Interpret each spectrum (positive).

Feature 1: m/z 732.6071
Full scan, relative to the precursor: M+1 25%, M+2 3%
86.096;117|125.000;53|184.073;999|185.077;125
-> Composition C41H84N2O6P+; not identified further. What was isolated is the M+1 isotope of that ion. Estimated probability 0.97. RT = 615 s

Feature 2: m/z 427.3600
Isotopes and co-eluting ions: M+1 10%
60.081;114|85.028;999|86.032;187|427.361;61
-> Composition C25H48NO4+; not identified further. What was isolated is the M+1 isotope of that ion. Estimated probability 0.98. RT = 624 s

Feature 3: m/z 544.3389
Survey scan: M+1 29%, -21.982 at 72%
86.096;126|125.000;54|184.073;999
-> A weak lead: LPC 20:4, C28H50NO7P, [M+H]+. Estimated probability 0.53. RT = 643 s.
Peaks: 86.096 = C5H12N+ | 125.000 = C2H6O4P+ | 184.073 = C5H15NO4P+

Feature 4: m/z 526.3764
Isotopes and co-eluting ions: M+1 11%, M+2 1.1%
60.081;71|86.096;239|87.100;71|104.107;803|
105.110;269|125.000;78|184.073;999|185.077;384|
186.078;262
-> Composition C26H55NO7P+; not identified further. Likely class: Glycerophospholipids. What was isolated is the M+2 isotope of that ion. Estimated probability 0.94. RT = 655 s

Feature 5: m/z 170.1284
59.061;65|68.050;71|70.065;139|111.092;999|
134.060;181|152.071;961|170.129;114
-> Composition C8H16N3O+; not identified further. The spectrum may be mixed. RT = 705 s

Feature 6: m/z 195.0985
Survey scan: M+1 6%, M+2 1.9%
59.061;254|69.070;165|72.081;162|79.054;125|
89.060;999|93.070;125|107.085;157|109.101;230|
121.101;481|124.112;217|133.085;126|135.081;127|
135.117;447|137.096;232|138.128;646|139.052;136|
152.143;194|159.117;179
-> Best ion formula, uncertain: C9H16NaO3+. The call may need more than this one scan. Estimated probability 0.73. RT = 710 s.
Peaks: 69.070 = C5H9+ | 79.054 = C6H7+ | 89.060 = C4H9O2+ | 93.070 = C7H9+ | 107.085 = C8H11+ (loss of CH5NaO3) | 109.101 = C8H13+ (loss of CH3NaO3) | 121.101 = C9H13+ (loss of H3NaO3) | 133.085 = C6H13O3+ (loss of C3H3Na) | 135.081 = C9H11O+ (loss of H5NaO2) | 137.096 = C9H13O+ (loss of H3NaO2)

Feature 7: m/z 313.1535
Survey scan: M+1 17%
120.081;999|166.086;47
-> [M+H]+ of C18H20N2O3: Phe-Phe, NC(Cc1ccccc1)C(=O)NC(Cc1ccccc1)C(=O)O, or an isomer much like it. Estimated probability 0.96. RT = 712 s.
Ranked candidates for C18H20N2O3 [M+H]+: Phe-Phe, NC(Cc1ccccc1)C(=O)NC(Cc1ccccc1)C(=O)O 96% | not listed 4%
Peaks: 120.081 = C8H10N+ | 166.086 = C9H12NO2+

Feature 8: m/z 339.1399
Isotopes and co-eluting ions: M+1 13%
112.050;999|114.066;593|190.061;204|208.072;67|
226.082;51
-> Tentative formulas, best first: C13H19N6O5+ (score 0.71, explains 100%). If right, neutral C13H18N6O5, [M+H]+. Assuming C13H19N6O5+: peaks explained: 226.082 C9H12N3O4+, 208.072 C9H10N3O3+, 190.061 C9H8N3O2+, 114.066 C4H8N3O+, 112.050 C4H6N3O+. RT = 725 s

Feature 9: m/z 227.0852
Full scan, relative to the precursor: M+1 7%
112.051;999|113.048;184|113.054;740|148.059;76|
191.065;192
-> [M+H]+ of C9H11N3O4; best candidate, uncertain: Ancitabine, N=c1ccn2c(n1)OC1C(O)C(CO)OC12. What was isolated is the M+1 isotope of that ion. Estimated probability 0.56. RT = 742 s

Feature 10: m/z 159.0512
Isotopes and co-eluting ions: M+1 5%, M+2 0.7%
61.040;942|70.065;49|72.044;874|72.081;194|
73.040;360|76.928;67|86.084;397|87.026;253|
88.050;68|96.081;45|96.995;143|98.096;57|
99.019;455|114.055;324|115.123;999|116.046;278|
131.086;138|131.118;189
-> Composition C4H7N4O3+; not identified further. Estimated probability 0.97. RT = 754 s.
Peaks: 72.044 = C3H6NO+ (loss of CHN3O2) | 73.040 = C2H5N2O+ (loss of C2H2N2O2) | 99.019 = C3H3N2O2+ (loss of CH4N2O) | 116.046 = C3H6N3O2+ (loss of HNCO)

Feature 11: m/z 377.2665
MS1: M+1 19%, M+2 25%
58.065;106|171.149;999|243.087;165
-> Small ions: 171.149 C9H19N2O+, 58.065 C3H8N+. Tentative formulas, best first: C18H38ClN4O2+ (score 0.26, explains 84%). RT = 768 s

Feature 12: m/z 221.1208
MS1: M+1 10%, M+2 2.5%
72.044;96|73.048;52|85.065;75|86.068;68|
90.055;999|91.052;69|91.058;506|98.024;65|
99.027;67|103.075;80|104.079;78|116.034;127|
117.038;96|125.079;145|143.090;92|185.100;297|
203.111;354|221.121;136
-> Composition C9H18NO5+; not identified further. What was isolated is the M+1 isotope of that ion. RT = 773 s

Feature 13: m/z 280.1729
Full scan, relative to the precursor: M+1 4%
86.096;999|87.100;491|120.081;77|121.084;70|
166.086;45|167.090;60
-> [M+H]+ of C15H22N2O3; a weak lead is H-Ile-Phe, CCC(C)C(N)C(=O)NC(Cc1ccccc1)C(=O)O or something close to it. Likely class: Carboxylic acids and derivatives. What was isolated is the M+1 isotope of that ion. Estimated probability 0.69. RT = 786 s

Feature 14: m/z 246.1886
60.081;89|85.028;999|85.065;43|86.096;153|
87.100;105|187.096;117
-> Ion C12H25N2O3+, likely [M+H]+ of C12H24N2O3; structure open. What was isolated is the M+1 isotope of that ion. Estimated probability 0.93. The spectrum may be mixed. RT = 799 s

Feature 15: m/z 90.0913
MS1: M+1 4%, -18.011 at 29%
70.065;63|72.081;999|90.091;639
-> Likely Dimethylethanolamine, CN(C)CCO (C4H11NO, [M+H]+). Likely class: Organonitrogen compounds. Estimated probability 0.77. RT = 841 s.
Ranked candidates for C4H11NO [M+H]+: Dimethylethanolamine, CN(C)CCO 77% | not listed 23%
Peaks: 72.081 = C4H10N+ (loss of H2O) | 90.091 = precursor

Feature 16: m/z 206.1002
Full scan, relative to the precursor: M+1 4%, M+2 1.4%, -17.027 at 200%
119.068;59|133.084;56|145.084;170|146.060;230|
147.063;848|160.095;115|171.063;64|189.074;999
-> Composition C11H13N2O2+; not identified further. What was isolated is the M+1 isotope of that ion. RT = 852 s

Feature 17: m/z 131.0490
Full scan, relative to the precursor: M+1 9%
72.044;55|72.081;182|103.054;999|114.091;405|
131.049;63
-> Composition C9H7O+; not identified further. A better scan would help confirm this. Estimated probability 0.98. RT = 854 s.
Ranked candidates for C9H8O2 [M+H-H2O]+: Cinnamic acid, O=C(O)C=Cc1ccccc1 30% | not listed 70%
Peaks: 103.054 = C8H7+ (loss of CO) | 131.049 = precursor

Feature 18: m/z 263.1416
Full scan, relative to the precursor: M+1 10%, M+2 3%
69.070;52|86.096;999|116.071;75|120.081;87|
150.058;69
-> Ion C11H23N2O3S+, likely [M+H]+ of C11H22N2O3S; structure open. Estimated probability 0.93. RT = 856 s.
Ranked candidates for C11H22N2O3S [M+H]+: Leu-met, CSCCC(NC(=O)C(N)CC(C)C)C(=O)O 17% | H-Ile-Met-OH, CCC(C)C(N)C(=O)NC(CCSC)C(=O)O 7% | not listed 76%
Peaks: 69.070 = C5H9+ | 86.096 = C5H12N+ | 116.071 = C5H10NO2+ | 120.081 = C8H10N+ | 150.058 = C5H12NO2S+

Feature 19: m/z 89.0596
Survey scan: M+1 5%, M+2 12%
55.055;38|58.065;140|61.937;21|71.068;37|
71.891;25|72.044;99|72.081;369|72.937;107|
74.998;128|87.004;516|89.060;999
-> Best ion formula, uncertain: C4H9O2+. Another ion of the same compound would help confirm this. RT = 862 s

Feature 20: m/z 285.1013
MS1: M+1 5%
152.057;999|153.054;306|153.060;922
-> Ion C10H14N5O5+, likely [M+H]+ of C10H13N5O5; structure open. What was isolated is the M+1 isotope of that ion. Estimated probability 0.76. RT = 888 s

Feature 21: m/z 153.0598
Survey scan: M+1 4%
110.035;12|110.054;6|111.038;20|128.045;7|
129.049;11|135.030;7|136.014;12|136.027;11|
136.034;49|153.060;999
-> Composition C5H6N5O+; not identified further. What was isolated is the M+1 isotope of that ion. RT = 888 s

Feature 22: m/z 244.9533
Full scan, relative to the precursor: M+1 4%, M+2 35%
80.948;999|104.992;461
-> Reads as inorganic or metal-containing ion. Estimated probability 0.80. RT = 897 s

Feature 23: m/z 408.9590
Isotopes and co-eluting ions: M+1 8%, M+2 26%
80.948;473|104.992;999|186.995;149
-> Likely salt cluster ion: C8H12O8ClNa6+. Estimated probability 0.95. RT = 950 s

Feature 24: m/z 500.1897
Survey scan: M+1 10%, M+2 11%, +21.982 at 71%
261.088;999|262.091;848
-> Best ion formula, uncertain: C16H36N4NaO8S2+. What was isolated is the M+1 isotope of that ion. Estimated probability 0.82. RT = 974 s

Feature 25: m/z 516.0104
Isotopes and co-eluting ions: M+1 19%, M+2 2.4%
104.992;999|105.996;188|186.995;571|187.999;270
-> Tentative formulas, best first: C15H20NO13P2S+ (score 0.09, explains 100%). RT = 994 s

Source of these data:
Organism or sample type: Mus musculus
Mass spectrometer: Thermo Exactive Plus Orbitrap
Material: bone marrow-derived macrophages
Time: 9 h
Treatment: cystine starvation plus LPS
Method: HILIC, positive mode
Genotype: wild type
Sample: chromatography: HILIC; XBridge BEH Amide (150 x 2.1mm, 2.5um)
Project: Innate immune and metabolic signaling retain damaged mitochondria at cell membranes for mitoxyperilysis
